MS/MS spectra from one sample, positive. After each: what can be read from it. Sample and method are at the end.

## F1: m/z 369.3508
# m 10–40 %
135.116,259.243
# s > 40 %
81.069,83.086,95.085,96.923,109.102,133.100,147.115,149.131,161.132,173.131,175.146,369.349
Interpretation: Best ion formula, uncertain: C27H45+. Class: Steroids and steroid derivatives. (p = 0.88).

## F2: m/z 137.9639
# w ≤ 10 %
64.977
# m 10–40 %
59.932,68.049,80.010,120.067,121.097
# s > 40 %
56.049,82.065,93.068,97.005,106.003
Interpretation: No annotation.

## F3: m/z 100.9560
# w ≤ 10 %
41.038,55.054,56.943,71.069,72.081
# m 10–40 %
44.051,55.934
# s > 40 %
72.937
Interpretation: Reads as inorganic or metal-containing ion. (p = 0.80).

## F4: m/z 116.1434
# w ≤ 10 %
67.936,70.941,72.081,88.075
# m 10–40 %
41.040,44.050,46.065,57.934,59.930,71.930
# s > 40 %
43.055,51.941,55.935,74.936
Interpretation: C7H18N+; most likely C7H17N as [M+H]+. No structure assigned. Some main peaks are unassigned, so the spectrum may be mixed.

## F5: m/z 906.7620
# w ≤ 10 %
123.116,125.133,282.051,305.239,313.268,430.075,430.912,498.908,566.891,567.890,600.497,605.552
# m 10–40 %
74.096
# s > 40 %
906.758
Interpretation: Fragments with one fitting formula: 125.133 C9H17+, 74.096 C4H12N+.

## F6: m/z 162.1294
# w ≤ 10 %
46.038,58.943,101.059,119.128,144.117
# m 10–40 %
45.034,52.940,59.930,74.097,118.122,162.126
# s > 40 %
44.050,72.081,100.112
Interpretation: Fragments with one fitting formula: 100.112 C6H14N+, 72.081 C4H10N+, 44.050 C2H6N+.

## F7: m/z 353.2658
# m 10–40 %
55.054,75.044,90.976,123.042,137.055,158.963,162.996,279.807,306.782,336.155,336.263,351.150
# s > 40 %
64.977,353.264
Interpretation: Fragments with one fitting formula: 75.044 C3H7O2+, 55.054 C4H7+.

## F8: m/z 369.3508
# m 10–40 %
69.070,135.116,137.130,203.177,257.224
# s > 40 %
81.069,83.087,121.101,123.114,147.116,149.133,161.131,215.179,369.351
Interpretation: [M+H-2H2O]+ of C27H48O2; a weak lead is 5-beta-cholestan-3-beta,6-beta-diol, CC(C)CCCC(C)C1CCC2C3CC(O)C4CC(O)CCC4(C)C3CCC12C or something close to it. Class: Steroids and steroid derivatives. (p = 0.64).
Possible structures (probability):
Cholesterol, CC(C)CCCC(C)C1CCC2C3CC=C4CC(O)CCC4(C)C3CCC12C as [M+H-H2O]+ (30%)
5-beta-cholestan-3-beta,6-beta-diol, CC(C)CCCC(C)C1CCC2C3CC(O)C4CC(O)CCC4(C)C3CCC12C as [M+H-2H2O]+ (5%)
not listed (65%)

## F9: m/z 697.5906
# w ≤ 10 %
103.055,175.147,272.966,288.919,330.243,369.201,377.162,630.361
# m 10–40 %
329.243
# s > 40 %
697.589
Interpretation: C47H78NaO2+; most likely C47H78O2 as [M+Na]+. No structure assigned. Class: Steroids and steroid derivatives. This scan alone may not settle the call. (p = 0.88).

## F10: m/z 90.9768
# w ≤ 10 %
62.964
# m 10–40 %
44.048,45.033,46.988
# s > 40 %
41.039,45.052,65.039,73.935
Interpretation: Neutral losses: CO2 to 46.988.

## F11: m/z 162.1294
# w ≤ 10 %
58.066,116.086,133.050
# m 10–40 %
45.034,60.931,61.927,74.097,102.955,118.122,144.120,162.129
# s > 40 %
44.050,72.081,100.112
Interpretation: Fragments with one fitting formula: 100.112 C6H14N+, 72.081 C4H10N+, 44.050 C2H6N+.

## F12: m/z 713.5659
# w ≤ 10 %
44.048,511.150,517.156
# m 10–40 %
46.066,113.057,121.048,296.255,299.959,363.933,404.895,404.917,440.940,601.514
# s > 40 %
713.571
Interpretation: Fragments with one fitting formula: 46.066 C2H8N+, 44.048 C2H6N+.

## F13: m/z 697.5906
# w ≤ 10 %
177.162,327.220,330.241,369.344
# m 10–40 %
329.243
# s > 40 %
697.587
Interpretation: C47H78NaO2+; most likely C47H78O2 as [M+Na]+. No structure assigned. Class: Steroids and steroid derivatives. (p = 0.92).

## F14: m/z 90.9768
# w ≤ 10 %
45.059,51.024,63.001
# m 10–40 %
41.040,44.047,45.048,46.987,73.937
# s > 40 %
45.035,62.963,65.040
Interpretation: Neutral losses: CO2 to 46.987.

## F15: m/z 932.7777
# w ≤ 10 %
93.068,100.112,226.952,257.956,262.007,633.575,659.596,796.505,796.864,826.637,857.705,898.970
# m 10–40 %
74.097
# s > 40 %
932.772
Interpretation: Fragments with one fitting formula: 100.112 C6H14N+, 74.097 C4H12N+.

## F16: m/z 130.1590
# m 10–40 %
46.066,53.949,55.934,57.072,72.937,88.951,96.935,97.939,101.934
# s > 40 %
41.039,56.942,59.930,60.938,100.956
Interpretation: The ion is C8H20N+. Some main peaks are unassigned, so the spectrum may be mixed.

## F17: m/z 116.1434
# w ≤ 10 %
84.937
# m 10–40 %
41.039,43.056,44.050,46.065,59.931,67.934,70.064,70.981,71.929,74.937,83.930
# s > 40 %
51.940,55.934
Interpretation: C7H18N+; most likely C7H17N as [M+H]+. No structure assigned. Some main peaks are unassigned, so the spectrum may be mixed.

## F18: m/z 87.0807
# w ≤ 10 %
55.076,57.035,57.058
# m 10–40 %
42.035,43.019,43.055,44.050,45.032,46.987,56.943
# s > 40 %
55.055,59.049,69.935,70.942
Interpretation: Best ion formula, uncertain: C5H11O+. This spectrum alone may not be enough to confirm it. Some main peaks are unassigned, so the spectrum may be mixed.

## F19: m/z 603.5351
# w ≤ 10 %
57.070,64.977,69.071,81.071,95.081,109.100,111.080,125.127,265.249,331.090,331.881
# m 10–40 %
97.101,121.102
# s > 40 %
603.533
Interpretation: Best ion formula, uncertain: C39H71O4+.

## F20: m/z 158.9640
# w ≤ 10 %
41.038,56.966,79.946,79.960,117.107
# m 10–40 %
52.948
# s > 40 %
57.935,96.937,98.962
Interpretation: Reads as inorganic or metal-containing ion. (p = 0.80).

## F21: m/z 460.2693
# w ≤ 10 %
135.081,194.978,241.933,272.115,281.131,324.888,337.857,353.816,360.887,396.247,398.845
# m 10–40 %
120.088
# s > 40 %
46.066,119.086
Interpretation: Fragments with one fitting formula: 119.086 C9H11+, 46.066 C2H8N+.

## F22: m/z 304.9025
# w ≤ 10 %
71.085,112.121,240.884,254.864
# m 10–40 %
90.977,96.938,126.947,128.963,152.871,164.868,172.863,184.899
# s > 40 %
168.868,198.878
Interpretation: Reads as inorganic or metal-containing ion. (p = 0.80).

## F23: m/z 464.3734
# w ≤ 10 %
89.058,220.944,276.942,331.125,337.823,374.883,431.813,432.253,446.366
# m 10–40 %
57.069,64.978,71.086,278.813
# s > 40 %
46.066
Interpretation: Best ion formula, uncertain: C28H50NO4+. (p = 0.84).

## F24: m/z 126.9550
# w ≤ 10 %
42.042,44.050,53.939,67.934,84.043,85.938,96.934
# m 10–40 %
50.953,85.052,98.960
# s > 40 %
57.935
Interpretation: Reads as inorganic or metal-containing ion. (p = 0.80).

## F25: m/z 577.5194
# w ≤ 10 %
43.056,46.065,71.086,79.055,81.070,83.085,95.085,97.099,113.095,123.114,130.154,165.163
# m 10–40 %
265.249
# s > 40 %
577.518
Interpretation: The ion is C37H69O4+.

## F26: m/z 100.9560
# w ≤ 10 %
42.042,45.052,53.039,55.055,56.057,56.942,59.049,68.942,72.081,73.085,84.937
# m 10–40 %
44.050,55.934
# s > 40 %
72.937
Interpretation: Reads as inorganic or metal-containing ion. (p = 0.80).

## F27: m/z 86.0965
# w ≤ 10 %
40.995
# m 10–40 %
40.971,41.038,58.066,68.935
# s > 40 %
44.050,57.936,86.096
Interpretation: C5H12N+; most likely C5H11N as [M+H]+. No structure assigned.

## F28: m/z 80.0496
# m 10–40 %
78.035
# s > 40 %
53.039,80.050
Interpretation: The ion is C5H6N+. (p = 0.99).

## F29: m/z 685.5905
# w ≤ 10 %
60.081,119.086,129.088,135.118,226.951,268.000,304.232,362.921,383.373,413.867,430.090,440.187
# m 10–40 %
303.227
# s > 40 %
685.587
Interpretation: Fragments with one fitting formula: 135.118 C10H15+, 119.086 C9H11+, 60.081 C3H10N+.

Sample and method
Source: Homo sapiens
Instrument: 6545 Q-TOF LC/MS
Study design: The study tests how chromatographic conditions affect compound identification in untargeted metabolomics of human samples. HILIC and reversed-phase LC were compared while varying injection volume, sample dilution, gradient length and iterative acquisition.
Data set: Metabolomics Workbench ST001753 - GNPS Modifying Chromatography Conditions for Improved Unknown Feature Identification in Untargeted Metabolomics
